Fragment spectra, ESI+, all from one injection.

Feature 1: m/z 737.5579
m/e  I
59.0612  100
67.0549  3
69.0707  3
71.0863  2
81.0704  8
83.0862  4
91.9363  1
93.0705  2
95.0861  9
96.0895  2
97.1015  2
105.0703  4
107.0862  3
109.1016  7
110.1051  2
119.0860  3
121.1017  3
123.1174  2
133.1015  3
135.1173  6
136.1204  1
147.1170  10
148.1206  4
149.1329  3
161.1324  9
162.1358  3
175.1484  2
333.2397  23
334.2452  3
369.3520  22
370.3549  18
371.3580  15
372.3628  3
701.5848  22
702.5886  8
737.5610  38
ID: Neutral losses: HCl to 701.5848. By mass alone: 135.1173 C10H15+, 109.1016 C8H13+, 95.0861 C7H11+, 81.0704 C6H9+, 59.0612 C2H7N2+. Eluted at 12.6 min.

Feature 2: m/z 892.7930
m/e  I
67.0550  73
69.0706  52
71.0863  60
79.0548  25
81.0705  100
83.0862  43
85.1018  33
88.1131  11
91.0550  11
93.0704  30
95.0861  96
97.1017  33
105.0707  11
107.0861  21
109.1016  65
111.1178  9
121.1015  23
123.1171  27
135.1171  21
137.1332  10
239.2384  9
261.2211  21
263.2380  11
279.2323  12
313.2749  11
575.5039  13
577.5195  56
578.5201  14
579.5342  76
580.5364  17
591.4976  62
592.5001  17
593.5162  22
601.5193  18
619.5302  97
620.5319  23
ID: Tentative composition C55H106NO7+. Eluted at 12.6 min.
Peaks: m/z 67.0550 C5H7+; m/z 69.0706 C5H9+; m/z 71.0863 C5H11+; m/z 79.0548 C6H7+; m/z 81.0705 C6H9+; m/z 83.0862 C6H11+; m/z 85.1018 C6H13+; m/z 91.0550 C7H7+; m/z 93.0704 C7H9+; m/z 95.0861 C7H11+; m/z 97.1017 C7H13+; m/z 105.0707 C8H9+; m/z 107.0861 C8H11+; m/z 109.1016 C8H13+; m/z 111.1178 C8H15+; m/z 121.1015 C9H13+; m/z 123.1171 C9H15+; m/z 135.1171 C10H15+; m/z 137.1332 C10H17+; m/z 239.2384 C16H31O+; m/z 261.2211 C18H29O+; m/z 263.2380 C18H31O+; m/z 279.2323 C18H31O2+; m/z 313.2749 C19H37O3+; m/z 575.5039 C37H67O4+; m/z 577.5195 C37H69O4+; m/z 579.5342 C37H71O4+; m/z 591.4976 C37H67O5+; m/z 593.5162 C37H69O5+; m/z 619.5302 C39H71O5+

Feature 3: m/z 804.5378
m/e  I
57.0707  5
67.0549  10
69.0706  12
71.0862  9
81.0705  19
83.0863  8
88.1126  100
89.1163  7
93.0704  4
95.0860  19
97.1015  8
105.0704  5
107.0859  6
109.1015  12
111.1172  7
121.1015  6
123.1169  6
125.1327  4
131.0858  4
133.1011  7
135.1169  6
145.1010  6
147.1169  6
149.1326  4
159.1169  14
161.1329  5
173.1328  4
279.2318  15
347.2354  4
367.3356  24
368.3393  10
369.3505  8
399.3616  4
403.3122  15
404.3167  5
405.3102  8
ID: By mass alone: 121.1015 C9H13+, 111.1172 C8H15+, 109.1015 C8H13+, 107.0859 C8H11+, 105.0704 C8H9+, 97.1015 C7H13+, 95.0860 C7H11+, 88.1126 C5H14N+, 83.0863 C6H11+, 81.0705 C6H9+, 71.0862 C5H11+, 69.0706 C5H9+, 67.0549 C5H7+. Eluted at 12.6 min.

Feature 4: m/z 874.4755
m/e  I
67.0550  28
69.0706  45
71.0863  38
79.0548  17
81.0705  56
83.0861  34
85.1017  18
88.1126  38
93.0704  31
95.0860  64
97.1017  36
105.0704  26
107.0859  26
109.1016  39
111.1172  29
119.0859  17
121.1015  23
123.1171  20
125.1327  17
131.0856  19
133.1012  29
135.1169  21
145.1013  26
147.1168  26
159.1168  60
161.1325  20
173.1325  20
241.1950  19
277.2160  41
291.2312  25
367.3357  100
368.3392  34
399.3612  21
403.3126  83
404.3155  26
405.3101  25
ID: By mass alone: 125.1327 C9H17+, 123.1171 C9H15+, 121.1015 C9H13+, 119.0859 C9H11+, 111.1172 C8H15+, 109.1016 C8H13+, 107.0859 C8H11+, 105.0704 C8H9+, 97.1017 C7H13+, 95.0860 C7H11+, 93.0704 C7H9+, 88.1126 C5H14N+, 85.1017 C6H13+, 83.0861 C6H11+, 81.0705 C6H9+, 79.0548 C6H7+, 71.0863 C5H11+, 69.0706 C5H9+, 67.0550 C5H7+. Eluted at 12.6 min.

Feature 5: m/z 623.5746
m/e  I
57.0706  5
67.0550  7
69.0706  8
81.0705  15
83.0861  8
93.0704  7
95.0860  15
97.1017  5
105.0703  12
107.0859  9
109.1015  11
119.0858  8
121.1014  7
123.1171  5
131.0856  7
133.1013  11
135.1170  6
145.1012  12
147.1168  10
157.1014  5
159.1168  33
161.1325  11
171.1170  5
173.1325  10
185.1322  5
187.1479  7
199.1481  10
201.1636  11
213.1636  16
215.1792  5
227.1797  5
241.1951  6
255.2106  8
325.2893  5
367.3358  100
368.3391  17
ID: Tentative composition C43H75O2+. (p = 0.76). Eluted at 12.6 min.
Peaks: m/z 57.0706 C4H9+; m/z 67.0550 C5H7+; m/z 69.0706 C5H9+; m/z 81.0705 C6H9+; m/z 83.0861 C6H11+; m/z 93.0704 C7H9+; m/z 95.0860 C7H11+; m/z 97.1017 C7H13+; m/z 105.0703 C8H9+; m/z 107.0859 C8H11+; m/z 109.1015 C8H13+; m/z 119.0858 C9H11+; m/z 121.1014 C9H13+; m/z 123.1171 C9H15+; m/z 131.0856 C10H11+; m/z 133.1013 C10H13+; m/z 135.1170 C10H15+; m/z 145.1012 C11H13+; m/z 147.1168 C11H15+; m/z 157.1014 C12H13+; m/z 159.1168 C12H15+; m/z 161.1325 C12H17+; m/z 171.1170 C13H15+; m/z 173.1325 C13H17+; m/z 185.1322 C14H17+; m/z 187.1479 C14H19+; m/z 199.1481 C15H19+; m/z 201.1636 C15H21+; m/z 213.1636 C16H21+; m/z 215.1792 C16H23+; m/z 227.1797 C17H23+; m/z 241.1951 C18H25+; m/z 255.2106 C19H27+; m/z 325.2893 C24H37+; m/z 367.3358 C27H43+
Structure candidates, most likely first: 0.17 CCCCCCCCCCCCCCCC(=O)OC1CCC2(C)C(=CC=C3C2CCC2(C)C3CCC2C(C)CCCC(C)C)C1 as [M+H]+; 0.04 CCCCCCCCCCCCCCCC(=O)OC1CCC2(C)C3CCC4(C)C(C(C)CCCC(C)C)CCC4C3CC3OC32C1 as [M+H-H2O]+; 0.79 other

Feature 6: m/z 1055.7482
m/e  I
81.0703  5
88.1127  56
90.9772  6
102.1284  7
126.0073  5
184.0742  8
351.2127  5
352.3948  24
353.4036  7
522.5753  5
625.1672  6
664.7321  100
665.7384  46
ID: By mass alone: 102.1284 C6H16N+, 88.1127 C5H14N+. Eluted at 12.5 min.

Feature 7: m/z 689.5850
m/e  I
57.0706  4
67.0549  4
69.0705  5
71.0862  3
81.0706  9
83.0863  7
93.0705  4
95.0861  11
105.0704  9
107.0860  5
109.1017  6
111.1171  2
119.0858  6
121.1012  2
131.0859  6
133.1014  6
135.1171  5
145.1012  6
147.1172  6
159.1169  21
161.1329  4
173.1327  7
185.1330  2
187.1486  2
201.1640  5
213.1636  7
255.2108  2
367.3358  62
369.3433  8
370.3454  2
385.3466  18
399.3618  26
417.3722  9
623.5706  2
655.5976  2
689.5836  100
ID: Likely formula C45H78O3 ([M+Na]+, ion C45H78NaO3+). Another ion of the same compound would help confirm this. (p = 0.87). Eluted at 12.6 min.
Peaks: m/z 57.0706 C4H9+; m/z 67.0549 C5H7+; m/z 69.0705 C5H9+; m/z 71.0862 C5H11+; m/z 81.0706 C6H9+; m/z 83.0863 C6H11+; m/z 93.0705 C7H9+; m/z 95.0861 C7H11+; m/z 105.0704 C8H9+; m/z 107.0860 C8H11+; m/z 109.1017 C8H13+; m/z 119.0858 C9H11+; m/z 131.0859 C10H11+; m/z 133.1014 C10H13+; m/z 135.1171 C10H15+; m/z 145.1012 C11H13+; m/z 147.1172 C11H15+; m/z 159.1169 C12H15+; m/z 161.1329 C12H17+; m/z 173.1327 C13H17+; m/z 201.1640 C15H21+; m/z 689.5836 precursor

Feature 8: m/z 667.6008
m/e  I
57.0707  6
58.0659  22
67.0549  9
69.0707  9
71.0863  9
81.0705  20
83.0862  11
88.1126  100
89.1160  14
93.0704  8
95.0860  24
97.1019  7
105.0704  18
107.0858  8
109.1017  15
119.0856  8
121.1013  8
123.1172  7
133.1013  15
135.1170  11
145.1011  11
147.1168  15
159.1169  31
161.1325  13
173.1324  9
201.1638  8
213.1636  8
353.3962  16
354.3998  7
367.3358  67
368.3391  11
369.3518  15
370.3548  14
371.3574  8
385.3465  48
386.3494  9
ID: Tentative composition C45H79O3+. A better scan would help confirm this. (p = 0.84). Eluted at 12.6 min.
Peaks: m/z 57.0707 C4H9+; m/z 67.0549 C5H7+; m/z 69.0707 C5H9+; m/z 71.0863 C5H11+; m/z 81.0705 C6H9+; m/z 83.0862 C6H11+; m/z 93.0704 C7H9+; m/z 95.0860 C7H11+; m/z 97.1019 C7H13+; m/z 105.0704 C8H9+; m/z 107.0858 C8H11+; m/z 109.1017 C8H13+; m/z 119.0856 C9H11+; m/z 121.1013 C9H13+; m/z 123.1172 C9H15+; m/z 133.1013 C10H13+; m/z 135.1170 C10H15+; m/z 145.1011 C11H13+; m/z 147.1168 C11H15+; m/z 159.1169 C12H15+; m/z 161.1325 C12H17+; m/z 173.1324 C13H17+; m/z 201.1638 C15H21+; m/z 213.1636 C16H21+; m/z 367.3358 C27H43+; m/z 369.3518 C27H45+; m/z 385.3465 C27H45O+

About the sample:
Source: Homo sapiens
Material: plasma
Extract: chloroform/methanol (2:1)
Data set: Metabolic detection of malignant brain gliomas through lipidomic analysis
Keywords: Malignant brain gliomas, Lipidomics
